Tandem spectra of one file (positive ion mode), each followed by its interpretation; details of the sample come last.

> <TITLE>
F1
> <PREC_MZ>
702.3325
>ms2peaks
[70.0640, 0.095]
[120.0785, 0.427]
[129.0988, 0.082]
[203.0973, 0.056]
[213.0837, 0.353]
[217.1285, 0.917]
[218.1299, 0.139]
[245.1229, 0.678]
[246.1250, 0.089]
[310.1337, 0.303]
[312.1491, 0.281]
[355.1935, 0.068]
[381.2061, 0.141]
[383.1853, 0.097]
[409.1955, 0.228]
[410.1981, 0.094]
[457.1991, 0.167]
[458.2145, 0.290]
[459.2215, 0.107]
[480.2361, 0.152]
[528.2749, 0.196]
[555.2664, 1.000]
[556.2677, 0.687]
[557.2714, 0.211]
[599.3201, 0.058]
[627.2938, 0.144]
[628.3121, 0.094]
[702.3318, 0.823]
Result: Formula candidates: C40H46F2N3O6+ (97% of fragment height). If right, neutral C40H45F2N3O6, [M+H]+. Assuming C40H46F2N3O6+: main product ions: 627.2938 C39H41F2O5+, 213.0837 C10H11F2N2O+, 203.0973 C12H12FN2+. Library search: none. RT 233 s.

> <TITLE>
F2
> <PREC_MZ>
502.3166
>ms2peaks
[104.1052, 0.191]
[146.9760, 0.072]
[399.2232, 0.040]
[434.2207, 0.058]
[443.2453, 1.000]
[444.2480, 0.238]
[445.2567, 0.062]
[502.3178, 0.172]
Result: Formula candidates: C29H44NO6+ (60% of fragment height). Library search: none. RT 432 s.

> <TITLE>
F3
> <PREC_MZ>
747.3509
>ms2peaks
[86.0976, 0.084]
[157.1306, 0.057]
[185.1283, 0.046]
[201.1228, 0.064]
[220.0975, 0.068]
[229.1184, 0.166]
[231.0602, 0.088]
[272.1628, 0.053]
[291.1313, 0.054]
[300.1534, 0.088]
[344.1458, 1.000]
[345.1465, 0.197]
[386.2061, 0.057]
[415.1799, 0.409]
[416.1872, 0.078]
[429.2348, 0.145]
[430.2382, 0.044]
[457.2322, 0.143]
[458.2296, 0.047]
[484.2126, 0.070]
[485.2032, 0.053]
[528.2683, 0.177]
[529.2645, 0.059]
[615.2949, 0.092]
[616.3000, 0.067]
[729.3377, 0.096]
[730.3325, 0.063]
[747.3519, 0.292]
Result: Ion formula probably C30H51N8O14+. (p = 0.69). RT 161 s.
Peak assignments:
  185.1283: C9H17N2O2+
  201.1228: C9H17N2O3+
  220.0975: C12H14NO3+
  231.0602: C8H11N2O6+
  386.2061: C21H28N3O4+
  457.2322: C25H33N2O6+
  729.3377: C30H49N8O13+ loss of H2O
  747.3519: precursor

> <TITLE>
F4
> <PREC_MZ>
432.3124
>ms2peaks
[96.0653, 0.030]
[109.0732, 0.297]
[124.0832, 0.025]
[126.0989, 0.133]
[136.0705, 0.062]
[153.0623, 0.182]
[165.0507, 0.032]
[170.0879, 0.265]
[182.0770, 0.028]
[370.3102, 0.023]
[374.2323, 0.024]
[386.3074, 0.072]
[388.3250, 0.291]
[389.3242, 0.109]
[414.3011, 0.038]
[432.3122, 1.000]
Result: Precursor loses H2O to 414.3011, CH2O2 to 386.3074. No confident formula. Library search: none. RT 398 s.

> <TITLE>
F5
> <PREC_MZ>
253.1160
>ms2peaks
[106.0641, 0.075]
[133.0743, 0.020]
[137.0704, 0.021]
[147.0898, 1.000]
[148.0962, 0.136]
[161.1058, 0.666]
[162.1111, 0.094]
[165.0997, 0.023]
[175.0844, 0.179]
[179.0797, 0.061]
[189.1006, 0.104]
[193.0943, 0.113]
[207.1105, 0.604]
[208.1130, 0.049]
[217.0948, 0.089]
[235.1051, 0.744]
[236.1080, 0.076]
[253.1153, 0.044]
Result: Precursor loses H2O to 235.1051, CH2O2 to 207.1105, C2H4O2 to 193.0943, CH2O2 + H2O to 189.1006. Fragments with one fitting formula: 148.0962 C6H14NO3+. Formula candidates: C10H18N2NaO4+ (86% of fragment height). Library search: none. RT 193 s.

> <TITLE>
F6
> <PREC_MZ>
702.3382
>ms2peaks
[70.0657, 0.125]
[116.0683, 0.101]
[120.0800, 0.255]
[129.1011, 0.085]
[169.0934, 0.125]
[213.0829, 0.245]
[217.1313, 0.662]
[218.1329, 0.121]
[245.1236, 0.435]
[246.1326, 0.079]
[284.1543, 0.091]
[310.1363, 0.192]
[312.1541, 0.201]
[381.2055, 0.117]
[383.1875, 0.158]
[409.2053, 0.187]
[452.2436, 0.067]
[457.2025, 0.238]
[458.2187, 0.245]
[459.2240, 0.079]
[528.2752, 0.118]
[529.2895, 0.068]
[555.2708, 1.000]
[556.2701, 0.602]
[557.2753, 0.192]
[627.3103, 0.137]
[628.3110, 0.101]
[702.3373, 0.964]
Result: Fragments with one fitting formula: 120.0800 C8H10N+, 70.0657 C4H8N+. Commonly read as 120.0800 (phenylalanine immonium), though other structures fit. No confident formula. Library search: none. RT 209 s.

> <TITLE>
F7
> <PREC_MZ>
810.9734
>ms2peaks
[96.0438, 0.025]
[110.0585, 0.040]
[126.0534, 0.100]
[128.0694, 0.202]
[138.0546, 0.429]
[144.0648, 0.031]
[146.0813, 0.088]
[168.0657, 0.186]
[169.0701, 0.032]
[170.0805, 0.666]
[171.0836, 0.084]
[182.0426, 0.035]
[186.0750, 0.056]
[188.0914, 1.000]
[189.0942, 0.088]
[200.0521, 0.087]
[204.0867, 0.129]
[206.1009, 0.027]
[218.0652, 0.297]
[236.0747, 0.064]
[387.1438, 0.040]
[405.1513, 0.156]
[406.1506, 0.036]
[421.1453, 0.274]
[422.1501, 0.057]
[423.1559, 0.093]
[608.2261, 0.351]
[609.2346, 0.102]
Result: Fragments with one fitting formula: 168.0657 C8H10NO3+, 146.0813 C6H12NO3+. No confident formula. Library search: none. RT 169 s.

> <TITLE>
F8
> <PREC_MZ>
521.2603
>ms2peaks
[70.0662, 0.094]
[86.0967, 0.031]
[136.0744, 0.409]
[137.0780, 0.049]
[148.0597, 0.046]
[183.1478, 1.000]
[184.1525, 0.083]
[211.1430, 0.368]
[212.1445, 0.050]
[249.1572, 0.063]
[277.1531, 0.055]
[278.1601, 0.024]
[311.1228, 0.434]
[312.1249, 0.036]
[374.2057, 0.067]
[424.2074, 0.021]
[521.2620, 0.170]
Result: Likely formula C25H36N4O8 ([M+H]+, ion C25H37N4O8+). (p = 1.00). RT 171 s.
Possible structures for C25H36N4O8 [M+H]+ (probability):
  0.15 CCC(C)C(NC(=O)C1CCCN1)C(=O)NC(Cc1ccc(O)cc1)C(=O)NC(CCC(=O)O)C(=O)O (in silico)
  0.09 CC(C)CC(NC(=O)C1CCCN1)C(=O)NC(Cc1ccc(O)cc1)C(=O)NC(CCC(=O)O)C(=O)O (in silico)
  0.76 something else
Peak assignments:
  136.0744: C6H8N4+•
  148.0597: C5H10NO4+
  211.1430: C11H19N2O2+
  277.1531: C15H21N2O3+
  311.1228: C14H19N2O6+
  374.2057: C20H28N3O4+
  521.2620: precursor

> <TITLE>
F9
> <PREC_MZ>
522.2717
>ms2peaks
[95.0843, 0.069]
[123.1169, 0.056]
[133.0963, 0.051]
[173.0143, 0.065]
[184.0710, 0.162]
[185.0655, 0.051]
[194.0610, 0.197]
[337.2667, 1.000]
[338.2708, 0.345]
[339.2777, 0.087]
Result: Fragments with one fitting formula: 133.0963 C5H13N2O2+, 123.1169 C9H15+. No confident formula. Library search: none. RT 392 s.

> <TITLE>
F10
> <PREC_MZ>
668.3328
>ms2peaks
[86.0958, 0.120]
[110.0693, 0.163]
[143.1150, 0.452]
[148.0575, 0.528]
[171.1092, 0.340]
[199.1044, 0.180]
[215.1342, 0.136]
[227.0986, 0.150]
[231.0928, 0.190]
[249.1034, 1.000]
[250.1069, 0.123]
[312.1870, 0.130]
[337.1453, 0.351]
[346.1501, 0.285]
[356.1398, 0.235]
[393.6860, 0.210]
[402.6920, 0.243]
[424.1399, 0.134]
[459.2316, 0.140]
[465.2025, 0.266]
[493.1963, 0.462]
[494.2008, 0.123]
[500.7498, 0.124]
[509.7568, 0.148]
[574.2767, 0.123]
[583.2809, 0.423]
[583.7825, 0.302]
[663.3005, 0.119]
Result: Fragments with one fitting formula: 86.0958 C5H12N+. No confident formula. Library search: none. RT 219 s.

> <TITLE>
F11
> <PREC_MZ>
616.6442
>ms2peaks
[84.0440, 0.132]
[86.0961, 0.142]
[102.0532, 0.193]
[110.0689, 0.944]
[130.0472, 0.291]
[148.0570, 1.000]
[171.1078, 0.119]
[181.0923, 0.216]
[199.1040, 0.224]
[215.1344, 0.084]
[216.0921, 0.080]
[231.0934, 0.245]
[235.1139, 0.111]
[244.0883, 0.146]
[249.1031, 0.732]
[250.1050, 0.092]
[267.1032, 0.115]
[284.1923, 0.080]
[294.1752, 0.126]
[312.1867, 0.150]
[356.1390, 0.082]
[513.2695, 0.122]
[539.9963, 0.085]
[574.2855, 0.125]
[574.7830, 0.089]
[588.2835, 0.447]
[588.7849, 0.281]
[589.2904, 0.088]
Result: Fragments with one fitting formula: 86.0961 C5H12N+, 84.0440 C4H6NO+. No confident formula. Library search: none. RT 227 s.

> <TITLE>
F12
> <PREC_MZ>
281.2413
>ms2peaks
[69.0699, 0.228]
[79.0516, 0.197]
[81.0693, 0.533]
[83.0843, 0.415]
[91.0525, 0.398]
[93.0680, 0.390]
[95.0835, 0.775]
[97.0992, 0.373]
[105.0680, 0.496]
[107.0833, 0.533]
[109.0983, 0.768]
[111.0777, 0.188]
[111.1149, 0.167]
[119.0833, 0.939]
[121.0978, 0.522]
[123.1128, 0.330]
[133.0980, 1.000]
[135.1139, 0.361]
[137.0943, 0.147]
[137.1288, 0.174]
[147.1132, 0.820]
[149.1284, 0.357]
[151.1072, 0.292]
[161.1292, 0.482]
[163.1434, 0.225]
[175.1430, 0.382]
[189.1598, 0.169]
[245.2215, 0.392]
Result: Fragments with one fitting formula: 163.1434 C7H19N2O2+, 151.1072 C5H15N2O3+, 81.0693 C6H9+, 69.0699 C5H9+. No confident formula. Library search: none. RT 434 s.

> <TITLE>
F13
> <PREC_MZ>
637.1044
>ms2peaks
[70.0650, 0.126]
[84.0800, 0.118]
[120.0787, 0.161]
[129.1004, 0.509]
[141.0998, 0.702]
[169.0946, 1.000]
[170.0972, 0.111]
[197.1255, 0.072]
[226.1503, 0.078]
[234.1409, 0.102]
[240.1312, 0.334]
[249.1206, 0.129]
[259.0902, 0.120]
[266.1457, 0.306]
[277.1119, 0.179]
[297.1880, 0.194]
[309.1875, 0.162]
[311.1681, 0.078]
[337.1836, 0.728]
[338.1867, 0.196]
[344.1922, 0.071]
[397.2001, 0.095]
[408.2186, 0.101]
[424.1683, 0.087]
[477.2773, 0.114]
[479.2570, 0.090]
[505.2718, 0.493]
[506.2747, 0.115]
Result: Fragments with one fitting formula: 84.0800 C5H10N+, 70.0650 C4H8N+. No confident formula. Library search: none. RT 210 s.

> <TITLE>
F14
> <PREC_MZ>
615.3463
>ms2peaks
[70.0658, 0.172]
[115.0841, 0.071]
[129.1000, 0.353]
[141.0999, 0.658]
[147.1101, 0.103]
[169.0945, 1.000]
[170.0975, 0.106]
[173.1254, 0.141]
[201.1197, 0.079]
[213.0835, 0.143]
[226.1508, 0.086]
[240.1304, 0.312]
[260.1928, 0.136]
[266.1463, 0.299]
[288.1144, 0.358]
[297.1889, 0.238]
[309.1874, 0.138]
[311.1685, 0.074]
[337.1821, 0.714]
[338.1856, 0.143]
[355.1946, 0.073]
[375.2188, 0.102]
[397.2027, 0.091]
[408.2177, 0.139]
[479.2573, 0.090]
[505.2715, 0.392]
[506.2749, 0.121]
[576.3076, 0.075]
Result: Fragments with one fitting formula: 70.0658 C4H8N+. Commonly read as 70.0658 (proline immonium), though other structures fit. No confident formula. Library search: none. RT 212 s.

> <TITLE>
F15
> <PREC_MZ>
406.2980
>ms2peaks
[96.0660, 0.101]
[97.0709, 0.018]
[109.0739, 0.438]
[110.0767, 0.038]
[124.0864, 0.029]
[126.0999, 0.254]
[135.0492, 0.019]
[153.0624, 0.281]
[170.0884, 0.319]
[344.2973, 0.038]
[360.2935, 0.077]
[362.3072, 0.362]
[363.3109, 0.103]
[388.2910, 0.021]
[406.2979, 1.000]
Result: Precursor loses CO2 to 362.3072, CH2O2 to 360.2935. Fragments with one fitting formula: 124.0864 C6H10N3+. No confident formula. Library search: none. RT 383 s.

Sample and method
Source given for the study: food metagenome
Mass spectrometer: maXis
Preparation in this study: Ethanol extraction (FoodOmics protocol); C18 reversed-phase UHPLC; Bruker maXis Impact qTOF, positive polarity, MS and MS/MS.
This injection: extract: ethanol; method: C18 reversed-phase UHPLC, maXis Impact, positive mode; material: turkey
Study: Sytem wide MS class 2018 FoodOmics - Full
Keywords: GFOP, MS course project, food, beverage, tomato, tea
